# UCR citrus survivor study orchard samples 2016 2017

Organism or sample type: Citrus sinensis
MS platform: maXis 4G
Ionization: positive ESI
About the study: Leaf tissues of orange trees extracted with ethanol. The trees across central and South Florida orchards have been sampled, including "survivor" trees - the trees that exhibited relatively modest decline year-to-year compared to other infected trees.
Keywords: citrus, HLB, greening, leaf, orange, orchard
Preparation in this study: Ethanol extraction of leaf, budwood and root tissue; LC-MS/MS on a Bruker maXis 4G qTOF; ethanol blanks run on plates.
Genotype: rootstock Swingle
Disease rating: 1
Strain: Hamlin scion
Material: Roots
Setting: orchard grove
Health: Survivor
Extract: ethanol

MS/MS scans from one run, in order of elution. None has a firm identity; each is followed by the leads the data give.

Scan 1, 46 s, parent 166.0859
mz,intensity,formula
84.9601,35,
91.0405,5,
95.0493,4,C6H7O+ loss of C3H5NO
102.9710,7,
118.9414,4,
120.0803,100,C8H10N+ loss of CH2O2
120.9814,4,
121.0843,6,
125.9846,18,
137.0226,5,
143.9958,23,
149.0659,8,
162.0086,16,
166.0870,64,precursor
Call: Ion formula C9H12NO2+; adduct and structure open. This scan alone may not settle the call. Confidence 0.97.
Chance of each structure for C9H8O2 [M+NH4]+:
Cinnamic acid, O=C(O)C=Cc1ccccc1: 0.27
other: 0.73

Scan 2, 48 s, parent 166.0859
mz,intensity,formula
84.9590,15,
103.0548,5,C8H7+ loss of CH5NO2
105.0691,2,
120.0805,100,C8H10N+ phenylalanine immonium
121.0853,12,
125.9859,4,
126.1217,3,
131.0493,3,
134.9738,3,
135.9765,4,
143.9932,13,
149.0585,8,C9H9O2+ loss of NH3
162.0066,18,
166.0852,73,precursor
Call: Phenylalanine, NC(Cc1ccccc1)C(=O)O; C9H11NO2, [M+H]+. No standard was run. Class: Carboxylic acids and derivatives. This scan alone may not settle the call. Confidence 0.90.
Chance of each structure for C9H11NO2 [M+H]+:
Phenylalanine, NC(Cc1ccccc1)C(=O)O: 0.90
other: 0.10

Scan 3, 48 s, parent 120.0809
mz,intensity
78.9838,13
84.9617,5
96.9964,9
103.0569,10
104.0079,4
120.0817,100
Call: Ion formula C8H10N+; adduct and structure open. This scan alone may not settle the call.

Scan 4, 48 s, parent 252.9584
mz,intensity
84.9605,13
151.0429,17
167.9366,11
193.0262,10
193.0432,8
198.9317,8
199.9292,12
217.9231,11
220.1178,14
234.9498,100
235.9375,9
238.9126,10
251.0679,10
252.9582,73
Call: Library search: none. Formula candidates: C7H7Cl2N2O2S+ 0.09.

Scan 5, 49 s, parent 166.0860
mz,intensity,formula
80.9116,2,
84.9588,10,
120.0805,100,C8H10N+ loss of CH2O2
121.0836,6,
125.9859,5,
143.9951,3,
149.0645,3,
162.0112,7,
166.0861,54,precursor
Call: Ion C9H12NO2+, likely [M+H]+ of C9H11NO2; structure open. This scan alone may not settle the call. Confidence 0.86.
Chance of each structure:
Cinnamic acid, O=C(O)C=Cc1ccccc1 as [M+NH4]+: 0.19
Phenylalanine, NC(Cc1ccccc1)C(=O)O as [M+H]+: 0.06
other: 0.75

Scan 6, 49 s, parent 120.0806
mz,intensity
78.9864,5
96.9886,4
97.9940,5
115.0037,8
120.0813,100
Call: Best ion formula, uncertain: C8H10N+.

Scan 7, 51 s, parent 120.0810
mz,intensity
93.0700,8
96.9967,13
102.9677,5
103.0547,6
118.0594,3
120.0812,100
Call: Best ion formula, uncertain: C8H10N+.

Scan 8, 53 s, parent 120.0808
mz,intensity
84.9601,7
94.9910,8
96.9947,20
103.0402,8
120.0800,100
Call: Best ion formula, uncertain: C8H10N+. This scan alone may not settle the call.
